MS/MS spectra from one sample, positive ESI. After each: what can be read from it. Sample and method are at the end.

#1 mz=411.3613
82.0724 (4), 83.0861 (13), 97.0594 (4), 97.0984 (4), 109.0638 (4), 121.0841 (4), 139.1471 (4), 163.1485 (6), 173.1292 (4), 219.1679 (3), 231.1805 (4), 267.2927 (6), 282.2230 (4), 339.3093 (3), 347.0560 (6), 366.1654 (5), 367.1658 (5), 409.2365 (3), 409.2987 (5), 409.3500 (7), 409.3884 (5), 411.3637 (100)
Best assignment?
Best ion formula, uncertain: C29H47O+. This scan alone may not settle the call. Retention time: 582 s.

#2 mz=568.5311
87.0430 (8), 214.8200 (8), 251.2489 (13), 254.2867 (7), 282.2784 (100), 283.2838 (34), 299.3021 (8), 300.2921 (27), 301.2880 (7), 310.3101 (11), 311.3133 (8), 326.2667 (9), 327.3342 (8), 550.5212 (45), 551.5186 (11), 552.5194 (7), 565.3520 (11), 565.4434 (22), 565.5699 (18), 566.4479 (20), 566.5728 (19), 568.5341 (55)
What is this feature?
Precursor loses H2O to 550.5212. Fragments with one fitting formula: 87.0430 C4H7O2+. Retention time: 588 s.

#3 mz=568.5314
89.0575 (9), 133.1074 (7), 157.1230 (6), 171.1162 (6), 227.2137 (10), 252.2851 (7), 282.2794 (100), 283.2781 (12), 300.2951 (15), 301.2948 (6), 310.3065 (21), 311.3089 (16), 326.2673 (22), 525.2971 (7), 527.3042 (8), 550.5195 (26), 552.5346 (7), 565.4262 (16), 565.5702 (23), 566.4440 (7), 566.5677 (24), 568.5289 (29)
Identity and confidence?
Ion C35H70NO4+, likely [M+H]+ of C35H69NO4; structure open. Retention time: 583 s.
Peak formulas, by exact mass: 171.1162: C13H15+; 282.2794: C18H36NO+; 326.2673: C19H36NO3+; 550.5195: C35H68NO3+ (H2O lost); 568.5289: C35H70NO4+ precursor

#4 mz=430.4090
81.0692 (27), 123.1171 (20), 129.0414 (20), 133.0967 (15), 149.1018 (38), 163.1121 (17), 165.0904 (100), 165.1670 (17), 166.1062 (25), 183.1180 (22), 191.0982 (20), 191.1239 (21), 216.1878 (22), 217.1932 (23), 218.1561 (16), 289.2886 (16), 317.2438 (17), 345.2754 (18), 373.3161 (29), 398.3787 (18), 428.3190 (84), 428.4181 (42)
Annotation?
Fragments with one fitting formula: 163.1121 C11H15O+, 133.0967 C5H13N2O2+, 123.1171 C9H15+, 81.0692 C6H9+. Retention time: 598 s.

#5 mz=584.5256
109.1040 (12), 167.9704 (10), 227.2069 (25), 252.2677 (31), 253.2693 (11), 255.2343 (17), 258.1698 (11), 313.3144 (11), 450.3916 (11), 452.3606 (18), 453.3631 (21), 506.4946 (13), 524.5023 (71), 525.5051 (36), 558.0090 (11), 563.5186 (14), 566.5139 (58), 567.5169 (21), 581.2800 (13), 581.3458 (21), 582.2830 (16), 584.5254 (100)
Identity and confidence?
A weak lead: Cer 35:1;O4, C35H69NO5, [M+H]+. Retention time: 582 s.

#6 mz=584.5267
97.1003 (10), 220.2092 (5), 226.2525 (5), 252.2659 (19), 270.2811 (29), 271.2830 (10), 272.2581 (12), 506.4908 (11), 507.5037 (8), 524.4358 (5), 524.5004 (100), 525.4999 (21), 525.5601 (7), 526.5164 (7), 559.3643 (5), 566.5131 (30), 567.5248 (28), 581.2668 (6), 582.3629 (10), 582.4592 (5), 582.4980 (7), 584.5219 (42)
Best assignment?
Ion formula C35H70NO5+; adduct and structure open. This scan alone may not settle the call. Retention time: 590 s.
Peak formulas, by exact mass: 97.1003: C7H13+; 226.2525: C15H32N+; 272.2581: C16H34NO2+; 506.4908: C33H64NO2+ (C2H6O3 lost); 524.5004: C33H66NO3+ (C2H4O2 lost); 526.5164: C33H68NO3+ (C2H2O2 lost); 566.5131: C35H68NO4+ (H2O lost); 584.5219: C35H70NO5+ precursor

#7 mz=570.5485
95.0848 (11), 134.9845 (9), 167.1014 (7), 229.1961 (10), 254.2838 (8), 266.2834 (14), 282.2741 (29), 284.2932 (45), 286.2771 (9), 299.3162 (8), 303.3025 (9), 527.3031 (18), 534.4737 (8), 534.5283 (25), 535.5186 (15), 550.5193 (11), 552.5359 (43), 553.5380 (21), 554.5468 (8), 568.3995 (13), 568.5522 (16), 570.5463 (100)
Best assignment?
A weak lead: Cer 35:0;O3, C35H71NO4, [M+H]+. Retention time: 582 s.

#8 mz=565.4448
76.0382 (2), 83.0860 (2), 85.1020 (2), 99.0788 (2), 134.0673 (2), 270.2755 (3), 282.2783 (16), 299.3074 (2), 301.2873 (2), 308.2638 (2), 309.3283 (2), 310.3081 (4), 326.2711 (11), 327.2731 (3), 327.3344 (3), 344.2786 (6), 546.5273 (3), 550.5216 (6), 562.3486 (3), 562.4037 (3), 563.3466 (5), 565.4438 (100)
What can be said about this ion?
Best ion formula, uncertain: C32H62NaO6+. Another ion of the same compound would help confirm this. Retention time: 584 s.

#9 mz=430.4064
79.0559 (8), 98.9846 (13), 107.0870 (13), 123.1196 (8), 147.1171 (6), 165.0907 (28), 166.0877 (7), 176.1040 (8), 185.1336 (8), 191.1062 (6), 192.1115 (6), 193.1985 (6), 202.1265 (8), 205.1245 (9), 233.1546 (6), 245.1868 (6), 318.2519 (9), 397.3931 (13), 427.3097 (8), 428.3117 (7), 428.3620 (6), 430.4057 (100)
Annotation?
Best ion formula, uncertain: C29H52NO+. This scan alone may not settle the call. Retention time: 596 s.

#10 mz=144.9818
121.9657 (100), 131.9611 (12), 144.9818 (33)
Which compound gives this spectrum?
Likely inorganic or metal-containing ion. Retention time: 600 s.

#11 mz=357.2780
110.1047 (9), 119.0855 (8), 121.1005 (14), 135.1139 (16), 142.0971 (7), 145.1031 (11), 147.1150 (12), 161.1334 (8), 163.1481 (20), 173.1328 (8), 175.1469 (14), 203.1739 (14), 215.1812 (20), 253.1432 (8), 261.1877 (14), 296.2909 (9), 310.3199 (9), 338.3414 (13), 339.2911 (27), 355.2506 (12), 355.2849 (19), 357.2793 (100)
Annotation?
Best ion formula, uncertain: C24H37O2+. Retention time: 584 s.

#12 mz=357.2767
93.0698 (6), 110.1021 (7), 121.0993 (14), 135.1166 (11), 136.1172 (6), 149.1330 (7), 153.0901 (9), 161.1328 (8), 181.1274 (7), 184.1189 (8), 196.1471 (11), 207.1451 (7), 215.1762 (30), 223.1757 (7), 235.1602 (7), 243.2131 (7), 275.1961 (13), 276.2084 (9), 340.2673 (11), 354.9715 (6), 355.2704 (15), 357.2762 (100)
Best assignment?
Ion formula C24H37O2+; adduct and structure open. This scan alone may not settle the call. Retention time: 589 s.

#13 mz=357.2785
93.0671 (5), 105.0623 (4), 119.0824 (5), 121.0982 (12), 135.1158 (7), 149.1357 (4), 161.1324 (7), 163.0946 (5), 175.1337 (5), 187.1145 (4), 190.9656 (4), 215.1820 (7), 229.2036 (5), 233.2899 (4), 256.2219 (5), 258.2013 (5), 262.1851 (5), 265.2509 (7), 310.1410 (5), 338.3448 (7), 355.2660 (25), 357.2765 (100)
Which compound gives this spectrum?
Ion formula C24H37O2+; adduct and structure open. Retention time: 589 s.

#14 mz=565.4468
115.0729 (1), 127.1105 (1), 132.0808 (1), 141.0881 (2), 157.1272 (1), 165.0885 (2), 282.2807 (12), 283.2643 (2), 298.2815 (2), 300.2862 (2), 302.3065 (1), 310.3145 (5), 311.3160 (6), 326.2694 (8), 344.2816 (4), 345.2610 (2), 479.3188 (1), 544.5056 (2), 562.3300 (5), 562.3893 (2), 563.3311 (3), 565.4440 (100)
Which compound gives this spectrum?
Best ion formula, uncertain: C32H62NaO6+. Another ion of the same compound would help confirm this. Retention time: 585 s.

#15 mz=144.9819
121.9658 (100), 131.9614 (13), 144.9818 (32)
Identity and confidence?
Likely inorganic or metal-containing ion. Retention time: 599 s.

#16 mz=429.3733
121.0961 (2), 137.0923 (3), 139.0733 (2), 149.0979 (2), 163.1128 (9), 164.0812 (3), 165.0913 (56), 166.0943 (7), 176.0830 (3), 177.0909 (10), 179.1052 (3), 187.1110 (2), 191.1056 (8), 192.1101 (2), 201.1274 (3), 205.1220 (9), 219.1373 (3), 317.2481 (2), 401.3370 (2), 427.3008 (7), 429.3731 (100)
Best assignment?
Ion C29H49O2+, likely [M+H]+ of C29H48O2; structure open. Class: Prenol lipids. Retention time: 581 s.
Peak formulas, by exact mass: 165.0913: C10H13O2+; 177.0909: C11H13O2+; 179.1052: C11H15O2+; 191.1056: C12H15O2+; 201.1274: C14H17O+; 205.1220: C13H17O2+; 219.1373: C14H19O2+; 429.3731: C29H49O2+ precursor
Chance of each structure for C29H48O2 [M+H]+: C=C(C)CCCC(C)CCCC(C)CCCC1(C)CCc2c(C)c(O)c(C)c(C)c2O1 30%; C=C(C)C(CCC(C)CCCC(C)C)CCC1(C)CCc2c(C)c(O)c(C)c(C)c2O1 3%; something else 67%

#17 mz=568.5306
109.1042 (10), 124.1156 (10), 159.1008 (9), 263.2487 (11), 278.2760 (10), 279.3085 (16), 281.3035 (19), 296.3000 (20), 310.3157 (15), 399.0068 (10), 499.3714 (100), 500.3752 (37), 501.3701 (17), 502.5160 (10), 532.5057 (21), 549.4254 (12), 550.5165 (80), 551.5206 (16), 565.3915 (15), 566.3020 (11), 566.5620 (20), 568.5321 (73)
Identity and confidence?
Best ion formula, uncertain: C35H70NO4+. Much of the strong signal is not assigned to this ion. Retention time: 598 s.

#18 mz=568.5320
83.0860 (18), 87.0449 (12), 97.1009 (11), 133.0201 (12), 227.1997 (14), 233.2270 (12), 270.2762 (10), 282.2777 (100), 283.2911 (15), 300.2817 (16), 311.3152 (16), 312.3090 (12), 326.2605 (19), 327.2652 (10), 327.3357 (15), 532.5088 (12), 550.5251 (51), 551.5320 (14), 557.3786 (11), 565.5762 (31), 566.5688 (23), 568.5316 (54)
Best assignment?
Best ion formula, uncertain: C35H70NO4+. Retention time: 589 s.

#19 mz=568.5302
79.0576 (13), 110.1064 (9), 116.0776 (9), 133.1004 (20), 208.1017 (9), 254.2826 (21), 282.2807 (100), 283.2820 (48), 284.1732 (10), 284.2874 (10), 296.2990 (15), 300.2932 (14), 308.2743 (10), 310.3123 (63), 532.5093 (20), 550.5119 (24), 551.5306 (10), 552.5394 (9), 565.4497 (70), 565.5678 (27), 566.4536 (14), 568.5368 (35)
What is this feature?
Ion formula C35H70NO4+; adduct and structure open. This scan alone may not settle the call. Retention time: 587 s.

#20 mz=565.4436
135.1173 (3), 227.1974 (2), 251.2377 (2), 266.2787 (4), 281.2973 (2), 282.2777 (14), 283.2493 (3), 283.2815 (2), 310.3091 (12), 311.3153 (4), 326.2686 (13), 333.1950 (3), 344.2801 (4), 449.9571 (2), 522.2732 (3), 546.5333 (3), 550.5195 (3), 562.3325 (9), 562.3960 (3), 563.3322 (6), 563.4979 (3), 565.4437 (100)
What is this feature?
Best ion formula, uncertain: C32H62NaO6+. Another ion of the same compound would help confirm this. Retention time: 586 s.

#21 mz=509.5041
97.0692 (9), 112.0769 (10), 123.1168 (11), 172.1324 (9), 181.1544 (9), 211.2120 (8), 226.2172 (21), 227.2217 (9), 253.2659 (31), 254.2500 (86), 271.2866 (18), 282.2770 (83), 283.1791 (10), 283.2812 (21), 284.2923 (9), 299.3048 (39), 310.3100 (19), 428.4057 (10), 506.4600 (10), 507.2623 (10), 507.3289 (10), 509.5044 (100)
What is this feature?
Best ion formula, uncertain: C32H65N2O2+. This scan alone may not settle the call. Retention time: 583 s.

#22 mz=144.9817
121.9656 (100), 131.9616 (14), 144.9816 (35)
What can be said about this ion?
Likely inorganic or metal-containing ion. Retention time: 598 s.

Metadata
Organism: Homo sapiens
Instrument: maXis
Study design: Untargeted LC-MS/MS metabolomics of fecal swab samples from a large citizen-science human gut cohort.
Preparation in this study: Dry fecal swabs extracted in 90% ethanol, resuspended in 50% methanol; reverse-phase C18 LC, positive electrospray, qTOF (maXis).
Clinical group: healthy
Material: feces
Extract: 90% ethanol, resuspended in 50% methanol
Project: AmericanGut3K dataset
